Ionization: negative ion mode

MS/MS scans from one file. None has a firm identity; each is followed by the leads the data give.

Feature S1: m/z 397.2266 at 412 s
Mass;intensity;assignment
79.9573;8;
88.0403;8;
96.9601;153;HO4S-
122.9760;12;C2H3O4S-
397.2271;999;precursor
Interpretation: [M-H]- of C18H38O7S; a weak lead is 2-[2-(2-dodecoxyethoxy)ethoxy]ethyl hydrogen sulfate, CCCCCCCCCCCCOCCOCCOCCOS(=O)(=O)O or something close to it. Likely class: Organic sulfuric acids and derivatives. Confidence 0.59.
Chance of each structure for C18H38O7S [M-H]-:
  2-[2-(2-dodecoxyethoxy)ethoxy]ethyl hydrogen sulfate, CCCCCCCCCCCCOCCOCCOCCOS(=O)(=O)O: 0.59
  not listed: 0.41

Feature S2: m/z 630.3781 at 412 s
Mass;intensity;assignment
78.9589;161;O3P-
140.0120;54;C2H7NO4P-
171.1029;441;C9H15O3-
279.2331;999;C18H31O2-
368.1484;54;C14H27NO8P-
630.3781;212;precursor
Interpretation: Tentative composition C32H57NO9P-.

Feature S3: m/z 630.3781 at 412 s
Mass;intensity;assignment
78.9589;164;O3P-
171.1025;999;C9H15O3-
279.2328;456;C18H31O2-
630.3779;252;precursor
Interpretation: Tentative composition C32H57NO9P-.

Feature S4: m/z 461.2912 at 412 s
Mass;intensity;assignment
271.2279;999;C16H31O3-
272.2312;174;
461.2912;41;precursor
Interpretation: Tentative composition C27H41O6-. Confidence 0.72.

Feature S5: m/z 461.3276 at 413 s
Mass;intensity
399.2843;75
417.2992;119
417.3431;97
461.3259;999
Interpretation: Tentative composition C28H45O5-.

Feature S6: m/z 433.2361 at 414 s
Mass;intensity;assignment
78.9589;188;O3P-
152.9960;999;C3H6O5P-
171.0066;40;C3H8O6P-
343.3011;63;
345.3165;309;
389.3066;654;
433.2355;745;precursor
Interpretation: A weak lead: LPA 18:2, C21H39O7P, [M-H]-. Confidence 0.83.

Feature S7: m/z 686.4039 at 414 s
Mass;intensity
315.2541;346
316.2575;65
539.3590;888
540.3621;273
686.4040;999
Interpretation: The ion is C35H61NO10P-. This scan alone may not settle the call.

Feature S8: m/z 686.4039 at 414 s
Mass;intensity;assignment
78.9589;752;O3P-
183.1392;477;C11H19O2-
227.1293;479;C12H19O4-
279.2331;333;C18H31O2-
686.4041;999;precursor
Interpretation: A weak lead: PC 25:1;O2, C33H64NO10P, [M+Na-2H]-. Another ion of the same compound would help confirm this. Confidence 0.50.

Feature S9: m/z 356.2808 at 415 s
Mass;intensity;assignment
74.0247;439;C2H4NO2-
266.2491;95;C17H32NO- (C3H6O3 lost)
294.2445;187;C18H32NO2- (C2H6O2 lost)
312.2551;559;C18H34NO3- (C2H4O lost)
356.2829;999;precursor
Interpretation: Likely Thr-C16:0, CCCCCCCCCCCCCCCC(=O)NC(C(=O)O)C(C)O or a close isomer (C20H39NO4, [M-H]-). Likely class: Carboxylic acids and derivatives. Confidence 0.84.
Chance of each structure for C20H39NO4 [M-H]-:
  Thr-C16:0, CCCCCCCCCCCCCCCC(=O)NC(C(=O)O)C(C)O: 0.84
  not listed: 0.16

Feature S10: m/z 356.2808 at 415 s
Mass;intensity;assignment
74.0246;436;C2H4NO2-
294.2447;195;C18H32NO2- (C2H6O2 lost)
312.2549;572;C18H34NO3- (C2H4O lost)
356.2811;999;precursor
Interpretation: Likely Thr-C16:0, CCCCCCCCCCCCCCCC(=O)NC(C(=O)O)C(C)O or a close isomer (C20H39NO4, [M-H]-). Confidence 0.84.
Chance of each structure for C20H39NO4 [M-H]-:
  Thr-C16:0, CCCCCCCCCCCCCCCC(=O)NC(C(=O)O)C(C)O: 0.84
  not listed: 0.16

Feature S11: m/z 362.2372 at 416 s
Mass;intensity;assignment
79.9573;22;
80.9651;9;HO3S-
106.9810;18;C2H3O3S-
124.0074;12;C2H6NO3S-
362.2376;999;precursor
Interpretation: Likely Tau-C16:0, CCCCCCCCCCCCCCCC(=O)NCCS(=O)(=O)O or a close isomer (C18H37NO4S, [M-H]-). Likely class: Fatty Acyls. Confidence 0.81.
Chance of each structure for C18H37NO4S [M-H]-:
  Tau-C16:0, CCCCCCCCCCCCCCCC(=O)NCCS(=O)(=O)O: 0.81
  not listed: 0.19

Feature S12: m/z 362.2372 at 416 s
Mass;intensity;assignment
79.9573;19;
80.9651;8;HO3S-
106.9810;16;C2H3O3S-
124.0074;11;C2H6NO3S-
362.2377;999;precursor
Interpretation: Likely Tau-C16:0, CCCCCCCCCCCCCCCC(=O)NCCS(=O)(=O)O or a close isomer (C18H37NO4S, [M-H]-). Likely class: Fatty Acyls. Confidence 0.81.
Chance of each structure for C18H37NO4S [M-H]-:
  Tau-C16:0, CCCCCCCCCCCCCCCC(=O)NCCS(=O)(=O)O: 0.81
  not listed: 0.19

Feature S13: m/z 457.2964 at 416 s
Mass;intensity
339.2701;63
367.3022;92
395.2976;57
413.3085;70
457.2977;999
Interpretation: C28H41O5-; most likely C28H42O5 as [M-H]-. No structure assigned.

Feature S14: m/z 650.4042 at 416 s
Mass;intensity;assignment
457.2964;999;C24H44NO5P-•
458.2999;311;
461.2912;161;
491.3379;475;C29H47O6-
492.3415;141;
650.4042;461;precursor
Interpretation: A weak lead: PE 27:1;O2, C32H62NO10P, [M-H]-. This scan alone may not settle the call. Confidence 0.80.

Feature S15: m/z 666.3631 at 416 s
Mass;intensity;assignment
78.9590;822;O3P-
125.0973;41;C8H13O-
152.9962;134;C3H6O5P-
187.0978;87;C9H15O4-
255.2334;286;C16H31O2-
391.2261;35;C19H36O6P-
579.3314;479;C28H52O10P- (C3H5NO2 lost)
666.3633;999;precursor
Interpretation: Likely the lipid PS 25:1;O2 (C31H58NO12P, [M-H]-). Confidence 0.83.

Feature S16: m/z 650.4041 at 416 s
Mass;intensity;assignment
78.9589;433;O3P-
97.0659;180;C6H9O-
125.0972;999;C8H13O-
187.0977;606;C9H15O4-
255.2331;221;C16H31O2-
394.1639;137;C16H29NO8P-
650.4044;964;precursor
Interpretation: A weak lead: PE 27:1;O2, C32H62NO10P, [M-H]-. Confidence 0.86.
